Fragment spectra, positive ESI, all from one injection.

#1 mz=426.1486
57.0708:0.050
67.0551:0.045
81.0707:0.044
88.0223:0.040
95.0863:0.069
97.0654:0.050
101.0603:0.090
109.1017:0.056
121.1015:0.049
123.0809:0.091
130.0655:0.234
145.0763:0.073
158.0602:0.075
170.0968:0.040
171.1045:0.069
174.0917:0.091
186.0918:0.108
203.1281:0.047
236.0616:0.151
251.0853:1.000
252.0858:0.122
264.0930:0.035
Likely formula C22H23N3O4S ([M+H]+, ion C22H24N3O4S+). (p = 0.82). Elutes at 16.8 min.
Peak formulas, by exact mass: 57.0708 C4H9+; 67.0551 C5H7+; 81.0707 C6H9+; 88.0223 C3H6NS+; 95.0863 C7H11+; 97.0654 C6H9O+; 101.0603 C5H9O2+; 109.1017 C8H13+; 121.1015 C9H13+; 123.0809 C8H11O+; 130.0655 C9H8N+; 145.0763 C9H9N2+; 158.0602 C10H8NO+; 186.0918 C12H12NO+; 236.0616 C11H12N2O2S+•; 251.0853 C12H15N2O2S+

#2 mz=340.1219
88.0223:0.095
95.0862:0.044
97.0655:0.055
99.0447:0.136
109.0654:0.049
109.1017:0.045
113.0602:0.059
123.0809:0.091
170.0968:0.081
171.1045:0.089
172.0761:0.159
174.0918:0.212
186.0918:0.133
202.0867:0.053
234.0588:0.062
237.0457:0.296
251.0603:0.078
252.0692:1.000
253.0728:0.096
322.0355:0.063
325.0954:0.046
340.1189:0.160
Best ion formula, uncertain: C16H22NO5S+. (p = 0.58). Elutes at 16.8 min.
Peak formulas, by exact mass: 88.0223 C3H6NS+; 95.0862 C7H11+; 97.0655 C6H9O+; 99.0447 C5H7O2+; 109.0654 C7H9O+; 109.1017 C8H13+; 113.0602 C6H9O2+; 123.0809 C8H11O+; 172.0761 C11H10NO+; 186.0918 C12H12NO+; 202.0867 C12H12NO2+; 234.0588 C12H12NO2S+; 237.0457 C11H11NO3S+•; 252.0692 C12H14NO3S+ loss of C4H8O2

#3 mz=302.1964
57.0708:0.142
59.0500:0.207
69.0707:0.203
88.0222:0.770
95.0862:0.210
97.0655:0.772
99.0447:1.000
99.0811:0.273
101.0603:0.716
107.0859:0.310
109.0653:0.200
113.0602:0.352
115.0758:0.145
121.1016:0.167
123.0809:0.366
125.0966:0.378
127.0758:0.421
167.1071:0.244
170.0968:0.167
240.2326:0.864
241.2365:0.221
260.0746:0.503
Best ion formula, uncertain: C15H28NO5+. (p = 0.85). Elutes at 16.8 min.
Peak formulas, by exact mass: 57.0708 C4H9+; 59.0500 C3H7O+; 69.0707 C5H9+; 95.0862 C7H11+; 97.0655 C6H9O+; 99.0447 C5H7O2+; 99.0811 C6H11O+; 101.0603 C5H9O2+; 107.0859 C8H11+; 109.0653 C7H9O+; 113.0602 C6H9O2+; 115.0758 C6H11O2+; 121.1016 C9H13+; 123.0809 C8H11O+; 125.0966 C8H13O+; 127.0758 C7H11O2+; 167.1071 C10H15O2+

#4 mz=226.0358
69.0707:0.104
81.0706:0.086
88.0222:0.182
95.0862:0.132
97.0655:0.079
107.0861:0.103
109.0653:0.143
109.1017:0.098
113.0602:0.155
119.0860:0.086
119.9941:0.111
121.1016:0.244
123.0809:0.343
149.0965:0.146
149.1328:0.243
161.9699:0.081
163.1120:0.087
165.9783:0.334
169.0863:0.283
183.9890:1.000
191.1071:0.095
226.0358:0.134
Best ion formula, uncertain: C10H12NOS2+. (p = 0.54). Elutes at 16.8 min.
Peak formulas, by exact mass: 69.0707 C5H9+; 81.0706 C6H9+; 88.0222 C3H6NS+; 95.0862 C7H11+; 97.0655 C6H9O+; 107.0861 C8H11+; 109.0653 C7H9O+; 119.0860 C9H11+; 119.9941 C3H6NS2+; 123.0809 C8H11O+; 165.9783 C7H4NS2+ loss of C3H8O; 183.9890 C7H6NOS2+ loss of C3H6; 226.0358 precursor

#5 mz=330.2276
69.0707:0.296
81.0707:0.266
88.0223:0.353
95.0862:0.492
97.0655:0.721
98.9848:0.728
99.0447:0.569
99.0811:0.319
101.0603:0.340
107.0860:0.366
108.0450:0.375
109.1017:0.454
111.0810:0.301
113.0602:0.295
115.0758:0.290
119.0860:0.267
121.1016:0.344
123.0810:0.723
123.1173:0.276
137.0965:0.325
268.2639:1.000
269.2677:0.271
Best ion formula, uncertain: C17H32NO5+. (p = 0.72). Elutes at 16.8 min.
Peak formulas, by exact mass: 69.0707 C5H9+; 81.0707 C6H9+; 95.0862 C7H11+; 97.0655 C6H9O+; 99.0447 C5H7O2+; 99.0811 C6H11O+; 101.0603 C5H9O2+; 107.0860 C8H11+; 109.1017 C8H13+; 111.0810 C7H11O+; 113.0602 C6H9O2+; 115.0758 C6H11O2+; 119.0860 C9H11+; 121.1016 C9H13+; 123.0810 C8H11O+; 123.1173 C9H15+; 137.0965 C9H13O+

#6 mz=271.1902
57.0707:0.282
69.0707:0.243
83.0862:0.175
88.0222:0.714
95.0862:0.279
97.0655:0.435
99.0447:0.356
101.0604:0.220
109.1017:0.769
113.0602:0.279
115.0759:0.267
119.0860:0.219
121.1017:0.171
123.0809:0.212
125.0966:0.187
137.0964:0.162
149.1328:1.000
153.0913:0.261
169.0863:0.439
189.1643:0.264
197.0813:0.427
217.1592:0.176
Likely formula C15H26O4 ([M+H]+, ion C15H27O4+). (p = 0.85). Elutes at 16.8 min.
Peak formulas, by exact mass: 57.0707 C4H9+; 69.0707 C5H9+; 83.0862 C6H11+; 95.0862 C7H11+; 97.0655 C6H9O+; 99.0447 C5H7O2+; 101.0604 C5H9O2+; 109.1017 C8H13+; 113.0602 C6H9O2+; 115.0759 C6H11O2+; 119.0860 C9H11+; 121.1017 C9H13+; 123.0809 C8H11O+; 125.0966 C8H13O+; 137.0964 C9H13O+; 149.1328 C11H17+; 153.0913 C9H13O2+; 169.0863 C9H13O3+; 189.1643 C14H21+ loss of CH6O4; 217.1592 C15H21O+ loss of 3 H2O

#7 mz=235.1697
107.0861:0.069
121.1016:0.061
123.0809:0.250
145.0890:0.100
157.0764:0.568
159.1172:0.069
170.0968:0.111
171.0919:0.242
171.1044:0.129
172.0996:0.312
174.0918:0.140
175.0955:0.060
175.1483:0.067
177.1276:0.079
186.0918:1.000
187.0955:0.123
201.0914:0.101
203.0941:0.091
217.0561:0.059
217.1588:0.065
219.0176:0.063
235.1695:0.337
Likely formula C15H22O2 ([M+H]+, ion C15H23O2+). Some main peaks are unassigned, so the spectrum may be mixed. Elutes at 16.8 min.

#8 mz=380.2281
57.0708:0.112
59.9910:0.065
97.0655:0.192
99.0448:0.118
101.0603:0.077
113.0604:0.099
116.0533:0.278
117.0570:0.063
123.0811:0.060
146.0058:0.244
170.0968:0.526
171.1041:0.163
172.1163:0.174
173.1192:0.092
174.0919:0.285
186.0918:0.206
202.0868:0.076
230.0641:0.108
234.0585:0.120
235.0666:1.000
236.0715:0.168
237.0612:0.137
The ion is C17H34NO8+. This scan alone may not settle the call. Elutes at 16.8 min.

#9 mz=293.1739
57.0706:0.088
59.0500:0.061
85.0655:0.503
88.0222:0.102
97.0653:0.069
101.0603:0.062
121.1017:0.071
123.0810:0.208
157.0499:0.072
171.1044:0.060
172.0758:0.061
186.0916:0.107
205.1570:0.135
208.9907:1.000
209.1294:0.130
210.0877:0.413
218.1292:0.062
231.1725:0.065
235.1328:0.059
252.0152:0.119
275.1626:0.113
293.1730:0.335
Best ion formula, uncertain: C15H26NaO4+. This ion alone may not settle the call. Elutes at 16.8 min.

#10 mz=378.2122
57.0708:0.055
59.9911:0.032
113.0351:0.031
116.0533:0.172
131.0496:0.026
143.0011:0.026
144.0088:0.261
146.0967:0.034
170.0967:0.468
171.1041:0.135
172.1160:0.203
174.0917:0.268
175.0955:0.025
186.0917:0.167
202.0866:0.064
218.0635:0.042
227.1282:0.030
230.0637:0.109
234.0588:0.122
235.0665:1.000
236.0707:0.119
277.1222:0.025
Fragments with one fitting formula: 57.0708 C4H9+. No formula scored well. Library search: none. Elutes at 16.8 min.

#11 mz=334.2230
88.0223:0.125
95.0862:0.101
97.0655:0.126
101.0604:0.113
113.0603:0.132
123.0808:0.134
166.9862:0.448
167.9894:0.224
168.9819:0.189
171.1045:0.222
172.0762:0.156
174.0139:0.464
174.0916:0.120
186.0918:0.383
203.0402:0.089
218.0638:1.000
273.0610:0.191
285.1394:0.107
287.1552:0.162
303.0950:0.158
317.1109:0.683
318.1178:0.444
Fragments with one fitting formula: 123.0808 C8H11O+, 113.0603 C6H9O2+, 101.0604 C5H9O2+, 97.0655 C6H9O+, 95.0862 C7H11+. No formula scored well. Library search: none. Elutes at 16.8 min.

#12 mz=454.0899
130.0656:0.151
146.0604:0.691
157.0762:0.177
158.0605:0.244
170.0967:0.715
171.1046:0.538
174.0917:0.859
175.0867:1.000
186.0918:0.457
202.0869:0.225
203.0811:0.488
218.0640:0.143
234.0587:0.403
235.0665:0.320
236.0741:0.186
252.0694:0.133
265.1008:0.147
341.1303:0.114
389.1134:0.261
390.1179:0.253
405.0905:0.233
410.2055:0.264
Fragments with one fitting formula: 157.0762 C10H9N2+, 130.0656 C9H8N+. Commonly read as 130.0656 (indole methylene), though other structures fit. No formula scored well. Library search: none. Elutes at 16.8 min.

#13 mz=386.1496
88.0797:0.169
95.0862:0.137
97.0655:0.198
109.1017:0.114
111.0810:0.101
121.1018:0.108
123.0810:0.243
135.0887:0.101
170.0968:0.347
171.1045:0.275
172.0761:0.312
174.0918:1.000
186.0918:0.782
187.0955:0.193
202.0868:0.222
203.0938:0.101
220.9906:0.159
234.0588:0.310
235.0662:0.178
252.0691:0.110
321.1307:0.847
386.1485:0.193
Fragments with one fitting formula: 123.0810 C8H11O+, 121.1018 C9H13+, 111.0810 C7H11O+, 109.1017 C8H13+, 97.0655 C6H9O+, 95.0862 C7H11+. No formula scored well. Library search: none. Elutes at 16.8 min.

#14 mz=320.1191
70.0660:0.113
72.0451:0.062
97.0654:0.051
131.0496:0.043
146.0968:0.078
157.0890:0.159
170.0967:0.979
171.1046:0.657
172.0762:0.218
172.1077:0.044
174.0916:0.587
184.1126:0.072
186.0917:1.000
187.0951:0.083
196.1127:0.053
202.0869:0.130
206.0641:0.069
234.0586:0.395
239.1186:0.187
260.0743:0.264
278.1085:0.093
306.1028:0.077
Fragments with one fitting formula: 97.0654 C6H9O+, 72.0451 C3H6NO+, 70.0660 C4H8N+. No formula scored well. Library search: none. Elutes at 16.8 min.

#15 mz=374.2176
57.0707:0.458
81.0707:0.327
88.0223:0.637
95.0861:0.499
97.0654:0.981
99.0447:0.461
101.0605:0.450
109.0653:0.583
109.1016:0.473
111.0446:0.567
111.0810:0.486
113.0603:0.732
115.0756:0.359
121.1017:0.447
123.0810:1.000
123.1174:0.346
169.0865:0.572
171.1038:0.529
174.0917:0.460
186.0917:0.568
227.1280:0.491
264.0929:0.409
Best ion formula, uncertain: C18H32NO7+. (p = 0.82). Elutes at 16.8 min.
Peak formulas, by exact mass: 57.0707 C4H9+; 81.0707 C6H9+; 95.0861 C7H11+; 97.0654 C6H9O+; 99.0447 C5H7O2+; 101.0605 C5H9O2+; 109.0653 C7H9O+; 109.1016 C8H13+; 111.0446 C6H7O2+; 111.0810 C7H11O+; 113.0603 C6H9O2+; 115.0756 C6H11O2+; 121.1017 C9H13+; 123.0810 C8H11O+; 123.1174 C9H15+; 169.0865 C9H13O3+; 186.0917 C12H12NO+

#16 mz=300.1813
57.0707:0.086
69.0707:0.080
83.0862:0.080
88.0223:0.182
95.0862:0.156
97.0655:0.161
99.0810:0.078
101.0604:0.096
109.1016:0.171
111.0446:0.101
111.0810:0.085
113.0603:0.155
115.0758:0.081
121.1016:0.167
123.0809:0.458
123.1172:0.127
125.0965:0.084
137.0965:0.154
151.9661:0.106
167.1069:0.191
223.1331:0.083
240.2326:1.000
Likely formula C15H22O5 ([M+NH4]+, ion C15H26NO5+). (p = 0.93). Elutes at 16.8 min.
Peak formulas, by exact mass: 57.0707 C4H9+; 69.0707 C5H9+; 83.0862 C6H11+; 95.0862 C7H11+; 97.0655 C6H9O+; 99.0810 C6H11O+; 101.0604 C5H9O2+; 109.1016 C8H13+; 111.0446 C6H7O2+; 111.0810 C7H11O+; 113.0603 C6H9O2+; 115.0758 C6H11O2+; 121.1016 C9H13+; 123.0809 C8H11O+; 123.1172 C9H15+; 125.0965 C8H13O+; 137.0965 C9H13O+; 167.1069 C10H15O2+; 223.1331 C13H19O3+ loss of C2H7NO2

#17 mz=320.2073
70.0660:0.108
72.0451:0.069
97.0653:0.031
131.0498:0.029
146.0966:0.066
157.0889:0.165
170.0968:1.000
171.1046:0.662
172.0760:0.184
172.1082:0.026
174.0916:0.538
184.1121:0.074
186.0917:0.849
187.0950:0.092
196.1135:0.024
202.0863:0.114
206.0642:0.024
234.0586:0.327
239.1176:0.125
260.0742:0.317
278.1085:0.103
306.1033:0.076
Best ion formula, uncertain: C15H30NO6+. This ion alone may not settle the call. (p = 0.80). Elutes at 16.8 min.
Peak formulas, by exact mass: 70.0660 C4H8N+; 72.0451 C3H6NO+; 146.0966 C10H12N+; 157.0889 C11H11N+•; 172.0760 C11H10NO+

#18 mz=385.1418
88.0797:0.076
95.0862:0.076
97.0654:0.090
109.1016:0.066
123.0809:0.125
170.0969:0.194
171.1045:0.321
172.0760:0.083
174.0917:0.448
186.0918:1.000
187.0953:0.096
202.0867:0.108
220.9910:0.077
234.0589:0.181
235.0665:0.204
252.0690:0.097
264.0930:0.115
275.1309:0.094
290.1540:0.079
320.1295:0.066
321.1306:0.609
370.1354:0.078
Fragments with one fitting formula: 123.0809 C8H11O+, 109.1016 C8H13+, 97.0654 C6H9O+, 95.0862 C7H11+. No formula scored well. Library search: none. Elutes at 16.8 min.

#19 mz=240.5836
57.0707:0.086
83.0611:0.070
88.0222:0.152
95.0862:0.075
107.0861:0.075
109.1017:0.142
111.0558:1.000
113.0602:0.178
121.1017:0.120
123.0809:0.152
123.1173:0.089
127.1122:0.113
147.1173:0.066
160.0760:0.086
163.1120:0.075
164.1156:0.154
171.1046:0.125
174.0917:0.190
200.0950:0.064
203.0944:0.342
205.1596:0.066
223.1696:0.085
No formula scored well. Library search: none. Elutes at 16.8 min.

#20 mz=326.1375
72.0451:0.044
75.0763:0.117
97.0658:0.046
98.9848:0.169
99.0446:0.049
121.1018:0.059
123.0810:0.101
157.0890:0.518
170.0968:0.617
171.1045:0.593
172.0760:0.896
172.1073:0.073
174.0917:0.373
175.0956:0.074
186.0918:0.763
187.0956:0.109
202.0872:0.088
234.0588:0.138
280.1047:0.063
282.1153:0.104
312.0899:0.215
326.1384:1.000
Fragments with one fitting formula: 123.0810 C8H11O+, 121.1018 C9H13+, 99.0446 C5H7O2+, 97.0658 C6H9O+. No formula scored well. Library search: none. Elutes at 16.8 min.

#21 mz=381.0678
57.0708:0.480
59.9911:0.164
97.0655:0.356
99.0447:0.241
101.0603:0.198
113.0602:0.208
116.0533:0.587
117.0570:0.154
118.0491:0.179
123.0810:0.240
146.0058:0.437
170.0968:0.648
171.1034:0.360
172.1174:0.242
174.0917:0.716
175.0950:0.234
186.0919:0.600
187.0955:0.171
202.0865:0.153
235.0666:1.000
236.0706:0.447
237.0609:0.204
Fragments with one fitting formula: 123.0810 C8H11O+, 113.0602 C6H9O2+, 101.0603 C5H9O2+, 99.0447 C5H7O2+, 97.0655 C6H9O+, 57.0708 C4H9+. No formula scored well. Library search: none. Elutes at 16.8 min.

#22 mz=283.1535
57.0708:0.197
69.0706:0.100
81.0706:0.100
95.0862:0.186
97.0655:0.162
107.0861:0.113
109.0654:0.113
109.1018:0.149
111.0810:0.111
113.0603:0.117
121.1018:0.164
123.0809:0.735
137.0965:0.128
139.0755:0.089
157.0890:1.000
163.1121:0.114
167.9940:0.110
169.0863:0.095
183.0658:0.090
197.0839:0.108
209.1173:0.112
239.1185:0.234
Losses from the precursor: C6H10O4 to 137.0965, C6H10O5 to 121.1018. Fragments with one fitting formula: 137.0965 C9H13O+, 123.0809 C8H11O+, 121.1018 C9H13+, 113.0603 C6H9O2+, 111.0810 C7H11O+, 109.1018 C8H13+, 109.0654 C7H9O+, 107.0861 C8H11+, 97.0655 C6H9O+, 95.0862 C7H11+, 81.0706 C6H9+, 69.0706 C5H9+, 57.0708 C4H9+. No formula scored well. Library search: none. Elutes at 16.8 min.

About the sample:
Source given for the study: environmental samples
Method: amino acid targeted analysis
Material: fracking fluid
Project: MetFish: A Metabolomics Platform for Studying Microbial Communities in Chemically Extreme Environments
